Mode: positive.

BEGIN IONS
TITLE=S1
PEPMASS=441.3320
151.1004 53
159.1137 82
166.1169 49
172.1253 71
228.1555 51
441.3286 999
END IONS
Tentative composition C27H46NaO3+. This scan alone may not settle the call. Elutes at 325 s.

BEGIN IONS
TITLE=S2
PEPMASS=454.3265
104.0710 40 C4H10NO2+
104.1070 772 C5H14NO+
105.1099 61
125.0001 147 C2H6O4P+
126.0241 26
126.0668 30
145.0990 31
165.1266 38
184.0733 999 C5H15NO4P+
185.0723 83
314.9690 24
355.2686 36
373.0364 24
436.3237 32
END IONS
Likely the lipid LPC O-14:0 (C22H48NO6P, [M+H]+). Elutes at 331 s.

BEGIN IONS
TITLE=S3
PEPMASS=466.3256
104.1070 935 C5H14NO+
107.0762 56
111.1107 47
117.0507 48
120.0809 49 C8H10N+
123.1169 61 C9H15+
124.9943 250
184.0324 60
184.0732 999 C5H15NO4P+
185.0676 69
186.0762 63
187.1448 46
199.1142 60
203.1813 85
215.1386 54
217.1774 60 C12H25O3+
227.1442 48 C16H19O+
251.1093 46
253.1899 60 C12H30O3P+
273.2211 60
280.2321 51
301.2439 55
320.2355 93 C16H35NO3P+ loss of C7H14O3
355.2090 52
355.2635 162
356.2724 57
393.3201 66
466.3261 299 precursor
END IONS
Tentative composition C23H49NO6P+. Elutes at 332 s.

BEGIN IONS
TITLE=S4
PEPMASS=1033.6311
271.2049 24
365.3193 219 C27H41+
366.3226 62
383.3287 834 C27H43O+
384.3330 259
385.3370 30
401.3405 364
402.3426 98
419.3503 31
463.2866 699
464.2905 196
465.2885 63
481.2969 999
482.3010 296
483.2974 92
499.3052 23
517.3161 34
855.7048 22
END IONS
Tentative composition C54H97O14S2+. Elutes at 323 s.

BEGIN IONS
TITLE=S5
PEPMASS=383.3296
107.0849 714 C8H11+
119.0856 473 C9H11+
121.1002 361 C9H13+
133.1004 420 C10H13+
135.1168 315 C10H15+
145.1010 882 C11H13+
147.1156 807 C11H15+
149.1304 348
159.1183 662
161.1321 631 C12H17+
171.1148 383
173.1319 570 C13H17+
175.1481 333 C13H19+
185.1290 305
187.1478 506 C14H19+ loss of C13H24O
199.1489 449 C15H19+ loss of C12H24O
201.1658 697
213.1652 742 C16H21+ loss of C11H22O
215.1790 458 C16H23+ loss of C11H20O
227.1793 489 C17H23+ loss of C10H20O
231.1725 287 C16H23O+ loss of C11H20
253.1933 299 C19H25+ loss of C8H18O
255.2085 596 C19H27+ loss of C8H16O
257.2269 576 C19H29+ loss of C8H14O
271.2405 401 C20H31+ loss of C7H12O
281.2256 389 C21H29+ loss of C6H14O
365.3193 999 C27H41+ loss of H2O
383.3303 478 precursor
END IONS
Composition C27H43O+; not identified further. This scan alone may not settle the call. Elutes at 324 s.

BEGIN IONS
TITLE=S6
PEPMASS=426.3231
95.0876 70
121.0998 45 C9H13+
145.0988 48
159.1161 97 C12H15+
160.1203 47
185.1346 97
199.1514 167
200.1517 58
213.1616 157 C16H21+
214.1663 61
227.1330 86
227.1843 166
229.1659 51
235.1628 52
239.1834 57
245.1302 78
245.1534 95
247.1626 60
255.2123 112
273.1795 67
319.2500 44
337.2411 90
355.1522 50
355.1986 68
355.2617 999 C24H35O2+ loss of H9NO3
356.2691 254
357.2621 47 C20H37O5+ loss of C4H7N
373.2723 109 C24H37O3+ loss of 2 H2O + NH3
END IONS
Likely cholic acid, CC(CCC(=O)O)C1CCC2C3C(O)CC4CC(O)CCC4(C)C3CC(O)C12C or a close isomer (C24H40O5, [M+NH4]+). Elutes at 333 s.
Candidates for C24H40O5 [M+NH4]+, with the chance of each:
cholic acid, CC(CCC(=O)O)C1CCC2C3C(O)CC4CC(O)CCC4(C)C3CC(O)C12C (0.11)
1beta,3alpha,7alpha-Trihydroxy-5beta-cholan-24-oic Acid, CC(CCC(=O)O)C1CCC2C3C(O)CC4CC(O)CC(O)C4(C)C3CCC12C (0.07)
CC(C(=O)O)C(C)C1CCC2C3C(O)CC4CC(O)CCC4(C)C3CC(O)C12C (0.06)
avicholic acid, CC(CCC(=O)O)C1C(O)CC2C3C(O)CC4CC(O)CCC4(C)C3CCC21C (0.04)
something else (0.72)

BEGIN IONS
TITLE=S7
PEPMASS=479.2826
105.0685 185 C8H9+
107.0839 224 C8H11+
109.1014 196 C8H13+
119.0857 180 C9H11+
133.1015 230 C10H13+
145.0999 397 C11H13+
147.1174 421 C11H15+
157.0988 219
159.1164 406 C12H15+
161.1325 231 C12H17+
171.1159 172 C13H15+
173.1328 254 C13H17+
185.1335 175 C14H17+
187.1472 200 C14H19+
199.1489 242 C15H19+
213.1629 454 C16H21+
215.1798 216 C16H23+
227.1768 272
241.1924 174 C18H25+
253.1925 317 C19H25+
255.2106 398 C19H27+
257.2265 219 C19H29+
363.3052 245 C24H43S+ loss of C3O5
365.3185 999
366.3257 187
381.3145 204 C27H41O+ loss of H2O4S
383.3287 625 C27H43O+ loss of O4S
463.2840 556
END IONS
Tentative composition C27H43O5S+. This scan alone may not settle the call. Elutes at 321 s.

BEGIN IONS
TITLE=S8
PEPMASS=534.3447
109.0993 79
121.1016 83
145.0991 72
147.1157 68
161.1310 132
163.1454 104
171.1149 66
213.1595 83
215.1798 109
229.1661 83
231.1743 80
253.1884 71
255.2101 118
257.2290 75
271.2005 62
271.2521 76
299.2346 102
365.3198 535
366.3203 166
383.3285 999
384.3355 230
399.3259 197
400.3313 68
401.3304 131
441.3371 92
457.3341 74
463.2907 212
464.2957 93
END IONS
Composition C27H52NO7S+; not identified further. This scan alone may not settle the call. Elutes at 329 s.

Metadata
Source given for the study: animalia
Mass spectrometer: maXis
Preparation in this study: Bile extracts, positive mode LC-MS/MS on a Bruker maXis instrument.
Material: bile
Method: positive mode LC-MS/MS, maXis
Project: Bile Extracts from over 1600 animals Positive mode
